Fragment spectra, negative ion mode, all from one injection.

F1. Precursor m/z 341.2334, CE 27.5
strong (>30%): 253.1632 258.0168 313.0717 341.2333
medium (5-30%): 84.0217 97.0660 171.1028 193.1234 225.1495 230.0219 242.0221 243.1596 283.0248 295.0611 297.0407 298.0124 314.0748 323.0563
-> Ion C19H33O5-, likely [M-H]- of C19H34O5; structure open.

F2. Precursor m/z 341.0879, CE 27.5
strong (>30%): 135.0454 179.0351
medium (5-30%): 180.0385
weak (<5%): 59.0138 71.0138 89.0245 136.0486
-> [M-H]- of C15H18O9; probably Caffeic acid 3-glucoside, O=C(O)C=Cc1ccc(O)c(OC2OC(CO)C(O)C(O)C2O)c1 or a near isomer. Likely class: Organooxygen compounds.
Assigned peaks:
  179.0351 C9H7O4-
  135.0454 C8H7O2-
Ranked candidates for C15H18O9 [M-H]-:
  Glucocaffeic acid, O=C(O)C=Cc1ccc(OC2OC(CO)C(O)C(O)C2O)c(O)c1, p=10%
  Caffeic acid hexoside, O=C(C=Cc1ccc(O)c(O)c1)OC1OC(CO)C(O)C(O)C1O, p=10%
  Caffeic acid 3-glucoside, O=C(O)C=Cc1ccc(O)c(OC2OC(CO)C(O)C(O)C2O)c1, p=6%
  other, p=74%

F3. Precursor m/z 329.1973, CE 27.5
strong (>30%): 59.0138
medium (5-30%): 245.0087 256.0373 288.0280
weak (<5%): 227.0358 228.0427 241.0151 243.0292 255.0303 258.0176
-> By mass alone: 59.0138 C2H3O2-. Ranked ion formulas (unconfirmed): C17H29O6- (36% of fragment height). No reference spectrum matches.

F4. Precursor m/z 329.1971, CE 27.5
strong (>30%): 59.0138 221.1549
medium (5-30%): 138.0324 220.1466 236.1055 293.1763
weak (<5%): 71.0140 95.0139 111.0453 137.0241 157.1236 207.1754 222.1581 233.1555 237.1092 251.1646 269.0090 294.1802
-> Ion formula probably C17H29O6-.
Assigned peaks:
  293.1763 C17H25O4-
  251.1646 C15H23O3-
  233.1555 C15H21O2-
  221.1549 C14H21O2-
  220.1466 C14H20O2-•
  157.1236 C9H17O2-
  111.0453 C6H7O2-
  71.0140 C3H3O2-
  59.0138 C2H3O2-

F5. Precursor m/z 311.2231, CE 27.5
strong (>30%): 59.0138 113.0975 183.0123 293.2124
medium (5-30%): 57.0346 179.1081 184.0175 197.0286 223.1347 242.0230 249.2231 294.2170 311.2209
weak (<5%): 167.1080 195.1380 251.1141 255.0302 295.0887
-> Neutral losses: H2O to 293.2124. By mass alone: 113.0975 C7H13O-, 59.0138 C2H3O2-, 57.0346 C3H5O-. No formula scored well. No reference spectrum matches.

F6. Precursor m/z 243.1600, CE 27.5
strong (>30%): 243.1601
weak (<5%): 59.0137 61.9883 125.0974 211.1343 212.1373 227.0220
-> Neutral losses: CH4O to 211.1343. By mass alone: 125.0974 C8H13O-, 59.0137 C2H3O2-. No formula scored well. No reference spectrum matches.

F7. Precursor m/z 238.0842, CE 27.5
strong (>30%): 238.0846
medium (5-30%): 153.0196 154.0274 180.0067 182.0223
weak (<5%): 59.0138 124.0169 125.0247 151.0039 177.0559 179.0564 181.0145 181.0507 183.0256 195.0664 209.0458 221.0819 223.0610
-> Neutral losses: C4H8 to 182.0223. Ranked ion formulas (unconfirmed): C8H17NO5P- (93% of fragment height). Top candidate: [M-H]- of C8H18NO5P. If C8H17NO5P-: assigned ions: 182.0223 C4H9NO5P-, 180.0067 C4H7NO5P-, 154.0274 C3H9NO4P-, 124.0169 C2H7NO3P-, 59.0138 C2H3O2-. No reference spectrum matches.

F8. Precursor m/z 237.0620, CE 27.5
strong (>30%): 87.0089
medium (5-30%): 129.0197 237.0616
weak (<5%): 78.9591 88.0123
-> [M-H]- of C8H14O8; best candidate, uncertain: O=C(O)C(=O)CC(O)C(O)C(O)C(O)CO.
Assigned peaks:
  237.0616 C8H13O8- (precursor)
  129.0197 C5H5O4-
  87.0089 C3H3O3-
Ranked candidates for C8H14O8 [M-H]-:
  O=C(O)C(=O)CC(O)C(O)C(O)C(O)CO, p=52%
  3-Deoxy-manno-oct-2-ulosonic acid, O=C(O)C1(O)CC(O)C(O)C(C(O)CO)O1, p=26%
  other, p=22%

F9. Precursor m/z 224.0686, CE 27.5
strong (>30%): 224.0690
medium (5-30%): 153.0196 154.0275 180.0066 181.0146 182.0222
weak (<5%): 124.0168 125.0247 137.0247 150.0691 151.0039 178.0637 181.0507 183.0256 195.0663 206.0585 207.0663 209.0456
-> Neutral losses: C3H6 to 182.0222. Ranked ion formulas (unconfirmed): C7H15NO5P- (96% of fragment height). If C7H15NO5P-: main product ions: 206.0585 C7H13NO4P-, 182.0222 C4H9NO5P-, 180.0066 C4H7NO5P-, 178.0637 C6H13NO3P-, 154.0275 C3H9NO4P-, 124.0168 C2H7NO3P-. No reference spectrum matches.

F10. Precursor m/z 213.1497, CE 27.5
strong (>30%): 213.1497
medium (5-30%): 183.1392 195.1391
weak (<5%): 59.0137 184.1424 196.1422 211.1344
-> Ion C12H21O3-, likely [M-H]- of C12H22O3; structure open.
Assigned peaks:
  213.1497 C12H21O3- (precursor)
  195.1391 C12H19O2-
  183.1392 C11H19O2-

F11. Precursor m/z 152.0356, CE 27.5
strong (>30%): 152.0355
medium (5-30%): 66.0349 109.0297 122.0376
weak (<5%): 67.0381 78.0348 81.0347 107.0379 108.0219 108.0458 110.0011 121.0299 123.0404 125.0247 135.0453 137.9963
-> Ion formula C7H6NO3-; adduct and structure open.
Assigned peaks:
  152.0355 C7H6NO3- (precursor)
  109.0297 C6H5O2-
  107.0379 C6H5NO-•
  78.0348 C5H4N-
  66.0349 C4H4N-

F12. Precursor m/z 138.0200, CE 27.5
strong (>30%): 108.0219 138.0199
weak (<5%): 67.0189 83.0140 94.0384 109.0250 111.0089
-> Ion C6H4NO3-, likely [M-H]- of C6H5NO3; structure open.

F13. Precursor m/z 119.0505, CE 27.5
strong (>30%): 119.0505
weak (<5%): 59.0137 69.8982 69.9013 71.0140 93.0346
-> Ion formula probably C8H7O-.

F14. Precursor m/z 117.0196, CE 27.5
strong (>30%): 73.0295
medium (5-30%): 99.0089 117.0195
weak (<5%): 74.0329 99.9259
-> Likely Succinic acid, O=C(O)CCC(=O)O (C4H6O4, [M-H]-).
Assigned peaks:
  117.0195 C4H5O4- (precursor)
  99.0089 C4H3O3-
  73.0295 C3H5O2-
Ranked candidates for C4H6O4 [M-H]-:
  Succinic acid, O=C(O)CCC(=O)O, p=73%
  other, p=27%

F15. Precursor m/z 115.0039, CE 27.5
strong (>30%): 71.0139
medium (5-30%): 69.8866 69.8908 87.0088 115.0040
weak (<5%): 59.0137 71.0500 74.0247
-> Likely Fumaric acid, O=C(O)C=CC(=O)O (C4H4O4, [M-H]-).
Assigned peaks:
  115.0040 C4H3O4- (precursor)
  87.0088 C3H3O3-
  71.0139 C3H3O2-
Ranked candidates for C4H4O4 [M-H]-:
  Fumaric acid, O=C(O)C=CC(=O)O, p=80%
  other, p=20%

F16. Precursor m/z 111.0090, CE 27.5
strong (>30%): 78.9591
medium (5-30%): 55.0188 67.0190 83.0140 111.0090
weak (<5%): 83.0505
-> Ion formula probably C5H3O3-. The call may need more than this one scan. Some main peaks are unassigned, so the spectrum may be mixed.

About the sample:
Study organism: Hypericum longistylum
Mass spectrometer: Q Exactive
Study: Reference metabolome of Hypericum longistylum, several tissues, redundant spectra removed
